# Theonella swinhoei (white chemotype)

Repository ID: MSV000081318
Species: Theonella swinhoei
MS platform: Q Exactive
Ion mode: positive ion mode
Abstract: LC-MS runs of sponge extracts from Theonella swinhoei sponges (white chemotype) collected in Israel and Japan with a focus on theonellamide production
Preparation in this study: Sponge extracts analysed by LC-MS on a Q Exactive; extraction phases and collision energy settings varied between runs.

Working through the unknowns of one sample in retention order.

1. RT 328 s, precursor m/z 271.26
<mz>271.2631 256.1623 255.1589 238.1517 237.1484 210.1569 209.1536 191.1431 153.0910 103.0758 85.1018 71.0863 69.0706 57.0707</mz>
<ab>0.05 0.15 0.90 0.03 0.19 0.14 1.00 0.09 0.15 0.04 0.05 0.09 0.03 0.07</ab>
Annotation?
Fragments with one fitting formula: 71.0863 C5H11+, 57.0707 C4H9+. No formula scored well. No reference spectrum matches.

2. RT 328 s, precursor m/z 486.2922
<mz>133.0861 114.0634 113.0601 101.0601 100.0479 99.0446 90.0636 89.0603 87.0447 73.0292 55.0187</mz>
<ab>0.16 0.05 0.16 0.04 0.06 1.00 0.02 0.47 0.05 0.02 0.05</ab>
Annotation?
Fragments with one fitting formula: 113.0601 C6H9O2+, 99.0446 C5H7O2+, 89.0603 C4H9O2+. Often a marker: 89.0603 (polyethylene glycol unit); isomers are possible. No formula scored well. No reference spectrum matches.

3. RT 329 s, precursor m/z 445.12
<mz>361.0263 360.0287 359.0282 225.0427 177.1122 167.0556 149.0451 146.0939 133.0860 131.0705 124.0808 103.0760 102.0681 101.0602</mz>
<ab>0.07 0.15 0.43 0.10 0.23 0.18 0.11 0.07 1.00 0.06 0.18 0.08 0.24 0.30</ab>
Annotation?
Likely siloxane background ion.

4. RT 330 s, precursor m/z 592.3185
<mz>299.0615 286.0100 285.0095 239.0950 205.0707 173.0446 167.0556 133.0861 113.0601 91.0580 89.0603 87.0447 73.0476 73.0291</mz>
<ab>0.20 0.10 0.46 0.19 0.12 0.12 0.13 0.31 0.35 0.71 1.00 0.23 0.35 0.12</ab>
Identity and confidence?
Fragments with one fitting formula: 113.0601 C6H9O2+, 89.0603 C4H9O2+, 87.0447 C4H7O2+, 73.0291 C3H5O2+. Often a marker: 89.0603 (polyethylene glycol unit); isomers are possible. No formula scored well. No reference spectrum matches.

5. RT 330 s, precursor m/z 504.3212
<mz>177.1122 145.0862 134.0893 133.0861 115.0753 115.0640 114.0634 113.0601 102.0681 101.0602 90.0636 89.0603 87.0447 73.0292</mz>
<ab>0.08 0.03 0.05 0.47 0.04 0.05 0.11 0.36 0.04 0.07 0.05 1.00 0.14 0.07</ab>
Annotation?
Fragments with one fitting formula: 113.0601 C6H9O2+, 101.0602 C5H9O2+, 89.0603 C4H9O2+, 87.0447 C4H7O2+, 73.0292 C3H5O2+. Often a marker: 89.0603 (polyethylene glycol unit); isomers are possible. No formula scored well. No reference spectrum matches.

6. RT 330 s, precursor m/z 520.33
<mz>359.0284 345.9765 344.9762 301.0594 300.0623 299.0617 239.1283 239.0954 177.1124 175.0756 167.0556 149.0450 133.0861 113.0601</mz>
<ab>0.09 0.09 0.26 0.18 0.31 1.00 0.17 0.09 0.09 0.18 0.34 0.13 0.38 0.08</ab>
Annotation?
Likely siloxane background ion.

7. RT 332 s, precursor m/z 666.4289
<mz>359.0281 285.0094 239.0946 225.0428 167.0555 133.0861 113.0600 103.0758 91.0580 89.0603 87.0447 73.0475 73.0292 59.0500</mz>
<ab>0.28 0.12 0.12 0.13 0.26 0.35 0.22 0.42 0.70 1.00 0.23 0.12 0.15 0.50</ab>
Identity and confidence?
Fragments with one fitting formula: 113.0600 C6H9O2+, 103.0758 C5H11O2+, 89.0603 C4H9O2+, 87.0447 C4H7O2+, 73.0292 C3H5O2+, 59.0500 C3H7O+. Often a marker: 89.0603 (polyethylene glycol unit); isomers are possible. No formula scored well. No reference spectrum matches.

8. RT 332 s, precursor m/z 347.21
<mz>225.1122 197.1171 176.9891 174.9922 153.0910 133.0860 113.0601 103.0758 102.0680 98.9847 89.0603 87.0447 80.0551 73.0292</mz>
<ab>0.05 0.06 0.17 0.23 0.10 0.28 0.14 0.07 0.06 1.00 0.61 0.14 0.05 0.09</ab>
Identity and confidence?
Fragments with one fitting formula: 113.0601 C6H9O2+, 103.0758 C5H11O2+, 89.0603 C4H9O2+, 87.0447 C4H7O2+, 73.0292 C3H5O2+. Often a marker: 89.0603 (polyethylene glycol unit); isomers are possible. No formula scored well. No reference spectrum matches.

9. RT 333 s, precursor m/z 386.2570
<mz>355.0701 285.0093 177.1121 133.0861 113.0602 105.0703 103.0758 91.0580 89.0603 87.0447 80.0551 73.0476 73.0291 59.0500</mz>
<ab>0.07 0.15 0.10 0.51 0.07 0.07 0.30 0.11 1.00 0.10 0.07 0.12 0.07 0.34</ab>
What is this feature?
Fragments with one fitting formula: 113.0602 C6H9O2+, 105.0703 C8H9+, 103.0758 C5H11O2+, 89.0603 C4H9O2+, 87.0447 C4H7O2+, 73.0291 C3H5O2+, 59.0500 C3H7O+. Often a marker: 89.0603 (polyethylene glycol unit); isomers are possible. No formula scored well. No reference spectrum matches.

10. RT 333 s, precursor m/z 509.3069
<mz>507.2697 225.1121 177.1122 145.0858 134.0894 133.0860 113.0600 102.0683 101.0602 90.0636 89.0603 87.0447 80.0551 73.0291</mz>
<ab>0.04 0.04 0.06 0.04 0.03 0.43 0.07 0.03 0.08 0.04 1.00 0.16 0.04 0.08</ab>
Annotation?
Fragments with one fitting formula: 113.0600 C6H9O2+, 101.0602 C5H9O2+, 89.0603 C4H9O2+, 87.0447 C4H7O2+, 73.0291 C3H5O2+. Often a marker: 89.0603 (polyethylene glycol unit); isomers are possible. No formula scored well. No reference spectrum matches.

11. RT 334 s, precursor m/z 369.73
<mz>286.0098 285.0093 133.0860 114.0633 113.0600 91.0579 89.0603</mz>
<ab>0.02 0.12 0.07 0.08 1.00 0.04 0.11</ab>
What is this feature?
Fragments with one fitting formula: 113.0600 C6H9O2+, 89.0603 C4H9O2+. No formula scored well. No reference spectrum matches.

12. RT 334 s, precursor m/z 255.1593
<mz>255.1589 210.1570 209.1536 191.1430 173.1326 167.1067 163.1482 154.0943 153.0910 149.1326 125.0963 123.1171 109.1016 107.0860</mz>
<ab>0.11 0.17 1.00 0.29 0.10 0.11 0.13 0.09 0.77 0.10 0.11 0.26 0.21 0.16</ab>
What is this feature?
Fragments with one fitting formula: 125.0963 C8H13O+, 123.1171 C9H15+, 109.1016 C8H13+, 107.0860 C8H11+. No formula scored well. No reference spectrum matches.

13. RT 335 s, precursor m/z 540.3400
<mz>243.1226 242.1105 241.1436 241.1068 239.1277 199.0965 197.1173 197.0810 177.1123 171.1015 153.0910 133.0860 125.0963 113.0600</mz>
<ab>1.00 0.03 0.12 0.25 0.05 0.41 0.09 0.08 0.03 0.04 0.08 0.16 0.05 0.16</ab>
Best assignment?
Fragments with one fitting formula: 125.0963 C8H13O+, 113.0600 C6H9O2+. No formula scored well. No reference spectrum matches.

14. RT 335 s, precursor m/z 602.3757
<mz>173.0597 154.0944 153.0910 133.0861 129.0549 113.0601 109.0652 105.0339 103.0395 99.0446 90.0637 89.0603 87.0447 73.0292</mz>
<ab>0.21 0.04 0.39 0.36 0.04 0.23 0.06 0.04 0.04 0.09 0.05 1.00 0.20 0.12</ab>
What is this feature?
Fragments with one fitting formula: 113.0601 C6H9O2+, 109.0652 C7H9O+, 99.0446 C5H7O2+, 89.0603 C4H9O2+, 87.0447 C4H7O2+, 73.0292 C3H5O2+. Often a marker: 89.0603 (polyethylene glycol unit); isomers are possible. No formula scored well. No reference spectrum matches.

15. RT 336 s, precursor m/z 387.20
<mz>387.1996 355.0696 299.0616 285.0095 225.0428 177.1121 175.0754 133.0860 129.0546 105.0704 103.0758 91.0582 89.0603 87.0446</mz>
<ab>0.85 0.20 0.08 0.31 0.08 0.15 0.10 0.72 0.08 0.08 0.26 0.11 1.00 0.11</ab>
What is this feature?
Fragments with one fitting formula: 105.0704 C8H9+, 103.0758 C5H11O2+, 89.0603 C4H9O2+, 87.0446 C4H7O2+. Often a marker: 89.0603 (polyethylene glycol unit); isomers are possible. No formula scored well. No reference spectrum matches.

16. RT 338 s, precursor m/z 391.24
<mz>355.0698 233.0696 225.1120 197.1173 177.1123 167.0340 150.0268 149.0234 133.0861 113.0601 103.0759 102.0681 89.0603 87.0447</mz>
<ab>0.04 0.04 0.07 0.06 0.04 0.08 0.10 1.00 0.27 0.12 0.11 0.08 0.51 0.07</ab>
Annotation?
Fragments with one fitting formula: 113.0601 C6H9O2+, 103.0759 C5H11O2+, 89.0603 C4H9O2+, 87.0447 C4H7O2+. Often a marker: 89.0603 (polyethylene glycol unit); isomers are possible. No formula scored well. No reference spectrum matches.

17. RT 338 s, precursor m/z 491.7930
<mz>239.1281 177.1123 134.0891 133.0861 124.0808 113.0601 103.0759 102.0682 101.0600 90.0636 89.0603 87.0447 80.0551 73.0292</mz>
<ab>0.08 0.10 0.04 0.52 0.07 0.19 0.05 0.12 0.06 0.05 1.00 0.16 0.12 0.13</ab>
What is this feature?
Fragments with one fitting formula: 113.0601 C6H9O2+, 101.0600 C5H9O2+, 89.0603 C4H9O2+, 87.0447 C4H7O2+, 73.0292 C3H5O2+. Often a marker: 89.0603 (polyethylene glycol unit); isomers are possible. No formula scored well. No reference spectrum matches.

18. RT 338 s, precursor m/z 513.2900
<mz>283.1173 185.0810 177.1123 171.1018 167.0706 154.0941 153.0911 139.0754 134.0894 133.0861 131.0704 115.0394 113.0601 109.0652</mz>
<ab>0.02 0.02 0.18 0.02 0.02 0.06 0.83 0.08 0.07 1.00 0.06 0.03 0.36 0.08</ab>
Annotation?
Fragments with one fitting formula: 113.0601 C6H9O2+, 109.0652 C7H9O+. No formula scored well. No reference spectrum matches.

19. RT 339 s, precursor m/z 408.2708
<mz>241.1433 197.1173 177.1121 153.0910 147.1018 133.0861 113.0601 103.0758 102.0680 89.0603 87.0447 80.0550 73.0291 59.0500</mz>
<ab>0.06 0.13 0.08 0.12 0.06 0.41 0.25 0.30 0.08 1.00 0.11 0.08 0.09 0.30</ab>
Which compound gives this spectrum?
Fragments with one fitting formula: 113.0601 C6H9O2+, 103.0758 C5H11O2+, 89.0603 C4H9O2+, 87.0447 C4H7O2+, 73.0291 C3H5O2+, 59.0500 C3H7O+. Often a marker: 89.0603 (polyethylene glycol unit); isomers are possible. No formula scored well. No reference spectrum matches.

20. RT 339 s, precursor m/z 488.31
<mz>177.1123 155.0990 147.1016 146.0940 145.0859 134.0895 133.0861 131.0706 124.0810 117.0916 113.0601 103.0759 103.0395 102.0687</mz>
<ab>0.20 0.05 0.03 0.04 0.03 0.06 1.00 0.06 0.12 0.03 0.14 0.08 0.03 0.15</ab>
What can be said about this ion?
Fragments with one fitting formula: 131.0706 C6H11O3+, 113.0601 C6H9O2+, 103.0759 C5H11O2+. No formula scored well. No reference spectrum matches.

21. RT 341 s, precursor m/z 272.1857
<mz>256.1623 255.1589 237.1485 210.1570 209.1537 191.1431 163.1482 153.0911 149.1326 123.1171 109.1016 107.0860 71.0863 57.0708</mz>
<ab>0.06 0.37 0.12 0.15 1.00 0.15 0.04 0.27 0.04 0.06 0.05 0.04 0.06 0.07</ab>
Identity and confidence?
Fragments with one fitting formula: 123.1171 C9H15+, 109.1016 C8H13+, 71.0863 C5H11+, 57.0708 C4H9+. No formula scored well. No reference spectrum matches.

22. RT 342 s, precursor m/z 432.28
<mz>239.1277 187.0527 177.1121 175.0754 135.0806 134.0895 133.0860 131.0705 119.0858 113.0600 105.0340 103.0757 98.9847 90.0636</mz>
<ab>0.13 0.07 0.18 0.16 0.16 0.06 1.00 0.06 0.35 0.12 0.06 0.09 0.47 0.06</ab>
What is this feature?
Fragments with one fitting formula: 119.0858 C9H11+, 113.0600 C6H9O2+, 103.0757 C5H11O2+. No formula scored well. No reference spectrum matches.

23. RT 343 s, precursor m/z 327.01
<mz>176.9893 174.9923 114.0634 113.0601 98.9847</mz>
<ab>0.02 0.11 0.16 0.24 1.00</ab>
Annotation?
Fragments with one fitting formula: 113.0601 C6H9O2+. No formula scored well. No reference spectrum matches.

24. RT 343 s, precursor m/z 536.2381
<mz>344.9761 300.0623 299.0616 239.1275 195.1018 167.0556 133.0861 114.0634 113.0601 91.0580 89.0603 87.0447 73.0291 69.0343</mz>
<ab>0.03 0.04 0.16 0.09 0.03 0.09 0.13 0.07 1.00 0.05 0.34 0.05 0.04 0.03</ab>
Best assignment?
Fragments with one fitting formula: 113.0601 C6H9O2+, 89.0603 C4H9O2+. Often a marker: 89.0603 (polyethylene glycol unit); isomers are possible. No formula scored well. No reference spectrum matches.

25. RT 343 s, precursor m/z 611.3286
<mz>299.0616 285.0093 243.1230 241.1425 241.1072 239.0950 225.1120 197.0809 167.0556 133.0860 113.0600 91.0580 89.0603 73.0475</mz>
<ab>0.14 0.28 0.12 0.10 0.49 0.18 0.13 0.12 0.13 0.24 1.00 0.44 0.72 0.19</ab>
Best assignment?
Fragments with one fitting formula: 113.0600 C6H9O2+, 89.0603 C4H9O2+. Often a marker: 89.0603 (polyethylene glycol unit); isomers are possible. No formula scored well. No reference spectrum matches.

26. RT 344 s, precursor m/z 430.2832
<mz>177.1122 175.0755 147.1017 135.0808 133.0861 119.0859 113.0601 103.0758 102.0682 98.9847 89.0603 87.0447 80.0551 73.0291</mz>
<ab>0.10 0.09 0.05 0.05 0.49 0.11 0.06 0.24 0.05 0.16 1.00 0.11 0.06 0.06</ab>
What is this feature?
Fragments with one fitting formula: 135.0808 C9H11O+, 119.0859 C9H11+, 113.0601 C6H9O2+, 103.0758 C5H11O2+, 89.0603 C4H9O2+, 87.0447 C4H7O2+, 73.0291 C3H5O2+. Often a marker: 89.0603 (polyethylene glycol unit); isomers are possible. No formula scored well. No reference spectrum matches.

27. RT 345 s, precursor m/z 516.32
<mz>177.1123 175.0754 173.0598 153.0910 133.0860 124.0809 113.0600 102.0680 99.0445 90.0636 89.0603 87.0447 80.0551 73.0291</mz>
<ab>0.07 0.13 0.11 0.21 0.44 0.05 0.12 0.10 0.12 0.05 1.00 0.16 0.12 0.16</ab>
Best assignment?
Fragments with one fitting formula: 113.0600 C6H9O2+, 99.0445 C5H7O2+, 89.0603 C4H9O2+, 87.0447 C4H7O2+, 73.0291 C3H5O2+. Often a marker: 89.0603 (polyethylene glycol unit); isomers are possible. No formula scored well. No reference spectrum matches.

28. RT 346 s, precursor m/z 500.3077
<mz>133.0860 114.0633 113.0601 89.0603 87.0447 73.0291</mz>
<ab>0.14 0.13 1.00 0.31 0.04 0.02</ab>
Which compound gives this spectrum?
Fragments with one fitting formula: 113.0601 C6H9O2+, 89.0603 C4H9O2+. Often a marker: 89.0603 (polyethylene glycol unit); isomers are possible. No formula scored well. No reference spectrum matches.

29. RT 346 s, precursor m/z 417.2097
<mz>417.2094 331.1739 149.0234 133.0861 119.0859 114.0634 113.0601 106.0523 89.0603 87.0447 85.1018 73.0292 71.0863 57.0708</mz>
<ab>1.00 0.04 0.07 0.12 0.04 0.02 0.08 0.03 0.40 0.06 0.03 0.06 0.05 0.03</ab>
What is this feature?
Fragments with one fitting formula: 119.0859 C9H11+, 113.0601 C6H9O2+, 89.0603 C4H9O2+, 87.0447 C4H7O2+, 85.1018 C6H13+, 73.0292 C3H5O2+, 71.0863 C5H11+, 57.0708 C4H9+. Often a marker: 89.0603 (polyethylene glycol unit); isomers are possible. No formula scored well. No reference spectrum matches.
